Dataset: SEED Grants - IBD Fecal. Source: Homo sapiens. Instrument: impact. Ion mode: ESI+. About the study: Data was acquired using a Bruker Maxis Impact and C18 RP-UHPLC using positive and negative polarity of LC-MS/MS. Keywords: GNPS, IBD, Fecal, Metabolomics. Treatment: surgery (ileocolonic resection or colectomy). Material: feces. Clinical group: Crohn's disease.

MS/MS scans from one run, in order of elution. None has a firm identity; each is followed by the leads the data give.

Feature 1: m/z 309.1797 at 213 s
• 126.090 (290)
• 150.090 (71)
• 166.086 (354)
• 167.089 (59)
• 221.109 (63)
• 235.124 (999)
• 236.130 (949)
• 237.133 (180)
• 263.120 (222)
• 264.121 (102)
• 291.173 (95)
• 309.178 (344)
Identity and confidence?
Ranked ion formulas (unconfirmed): C16H25N2O4+ 0.84. Top candidate: [M+H]+ of C16H24N2O4. Under C16H25N2O4+: main product ions: 221.109 C15H13N2+, 166.086 C9H12NO2+, 150.090 C9H12NO+, 126.090 C7H12NO+.

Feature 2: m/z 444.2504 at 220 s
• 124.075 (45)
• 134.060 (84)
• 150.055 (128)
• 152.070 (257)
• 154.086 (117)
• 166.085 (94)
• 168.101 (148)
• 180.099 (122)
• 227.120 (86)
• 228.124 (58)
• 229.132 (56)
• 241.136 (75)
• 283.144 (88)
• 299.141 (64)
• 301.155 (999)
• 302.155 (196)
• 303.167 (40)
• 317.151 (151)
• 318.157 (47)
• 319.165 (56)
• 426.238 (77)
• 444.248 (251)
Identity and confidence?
Ion C24H34N3O5+, likely [M+H]+ of C24H33N3O5; structure open. Class: Tetrapyrroles and derivatives.
Annotated peaks: 444.248 = precursor; 426.238 = C24H32N3O4+ loss of H2O; 319.165 = C17H23N2O4+ loss of C7H11NO; 302.155 = C21H20NO+ loss of C3H14N2O4; 301.155 = C17H21N2O3+ loss of C7H13NO2; 299.141 = C22H19O+ loss of C2H15N3O4; 283.144 = C17H19N2O2+ loss of C7H15NO3; 229.132 = C14H17N2O+; 228.124 = C11H18NO4+; 168.101 = C9H14NO2+; 154.086 = C8H12NO2+; 152.070 = C8H10NO2+; 150.055 = C8H8NO2+; 134.060 = C8H8NO+; 124.075 = C7H10NO+

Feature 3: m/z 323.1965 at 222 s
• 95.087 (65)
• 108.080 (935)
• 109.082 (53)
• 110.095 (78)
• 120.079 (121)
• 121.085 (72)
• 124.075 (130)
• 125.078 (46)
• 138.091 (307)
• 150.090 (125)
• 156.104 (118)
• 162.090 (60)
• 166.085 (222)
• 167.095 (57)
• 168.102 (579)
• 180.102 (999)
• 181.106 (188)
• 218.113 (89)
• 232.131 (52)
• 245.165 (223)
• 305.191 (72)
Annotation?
Tentative composition C17H27N2O4+.
Annotated peaks: 245.165 = C15H21N2O+ loss of C2H6O3; 232.131 = C14H18NO2+ loss of C3H9NO2; 168.102 = C9H14NO2+ loss of C8H13NO2; 166.085 = C9H12NO2+ loss of C8H15NO2; 162.090 = C10H12NO+ loss of C7H15NO3; 150.090 = C9H12NO+ loss of C8H15NO3; 138.091 = C8H12NO+ loss of C9H15NO3; 124.075 = C7H10NO+ loss of C10H17NO3; 121.085 = C5H13O3+; 108.080 = C7H10N+; 95.087 = C7H11+

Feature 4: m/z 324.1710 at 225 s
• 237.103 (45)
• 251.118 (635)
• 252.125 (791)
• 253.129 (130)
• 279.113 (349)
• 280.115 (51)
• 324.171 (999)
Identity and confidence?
[M+H]+ of C19H21N3O2; a weak lead is COc1ccc(-c2nc3ccc(C)cn3c2CC(=O)N(C)C)cc1 or something close to it. Class: Azoles.
Annotated peaks: 324.171 = precursor; 279.113 = C17H15N2O2+ loss of C2H7N; 251.118 = C16H15N2O+ loss of C3H7NO; 237.103 = C15H13N2O+ loss of C4H9NO
Structure candidates for C19H21N3O2 [M+H]+, most likely first: 13% COc1ccc(-c2nc3ccc(C)cn3c2CC(=O)N(C)C)cc1; 6% Cc1ccc(-c2[nH]c3cc(=O)c(C)cn3c2CC(=O)N(C)C)cc1; 5% Cc1ccc(-c2nc3c(O)cc(C)cn3c2CC(=O)N(C)C)cc1; 76% none of these

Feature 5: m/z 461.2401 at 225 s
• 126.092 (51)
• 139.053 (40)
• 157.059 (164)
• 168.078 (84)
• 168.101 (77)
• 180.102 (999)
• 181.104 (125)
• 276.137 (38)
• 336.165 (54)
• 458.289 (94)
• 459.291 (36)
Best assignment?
Fragments with one fitting formula: 126.092 C7H12NO+. Ranked ion formulas (unconfirmed): C23H33N4O6+ 0.09.

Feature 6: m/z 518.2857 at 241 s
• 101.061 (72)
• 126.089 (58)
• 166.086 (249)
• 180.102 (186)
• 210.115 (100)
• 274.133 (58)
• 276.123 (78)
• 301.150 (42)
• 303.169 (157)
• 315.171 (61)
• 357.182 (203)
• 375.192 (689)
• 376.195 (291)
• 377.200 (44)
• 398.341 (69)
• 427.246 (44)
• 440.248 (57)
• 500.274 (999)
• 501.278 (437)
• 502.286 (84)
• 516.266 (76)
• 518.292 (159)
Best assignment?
Losses from the precursor: H2O to 500.274. Fragments with one fitting formula: 101.061 C5H9O2+.

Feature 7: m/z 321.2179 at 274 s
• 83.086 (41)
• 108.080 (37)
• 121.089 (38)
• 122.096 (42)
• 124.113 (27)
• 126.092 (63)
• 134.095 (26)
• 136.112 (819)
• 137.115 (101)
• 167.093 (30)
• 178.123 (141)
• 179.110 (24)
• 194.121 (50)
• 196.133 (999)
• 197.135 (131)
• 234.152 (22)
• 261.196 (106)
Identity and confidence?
Tentative composition C18H29N2O3+.
Annotated peaks: 261.196 = C16H25N2O+ loss of C2H4O2; 196.133 = C11H18NO2+ loss of C7H11NO; 178.123 = C11H16NO+ loss of C7H13NO2; 136.112 = C9H14N+ loss of C9H15NO3; 126.092 = C7H12NO+ loss of C11H17NO2; 122.096 = C8H12N+ loss of C10H17NO3; 83.086 = C6H11+

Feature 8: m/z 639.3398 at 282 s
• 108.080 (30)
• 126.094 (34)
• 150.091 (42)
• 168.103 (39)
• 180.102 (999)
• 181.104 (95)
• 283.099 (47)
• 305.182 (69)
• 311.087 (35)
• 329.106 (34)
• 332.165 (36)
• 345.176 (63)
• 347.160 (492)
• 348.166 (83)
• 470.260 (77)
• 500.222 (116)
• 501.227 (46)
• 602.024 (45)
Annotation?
Ion C34H47N4O8+, likely [M+H]+ of C34H46N4O8; structure open.
Annotated peaks: 348.166 = C15H26NO8+; 347.160 = C18H23N2O5+; 345.176 = C14H25N4O6+; 305.182 = C12H25N4O5+; 150.091 = C9H12NO+
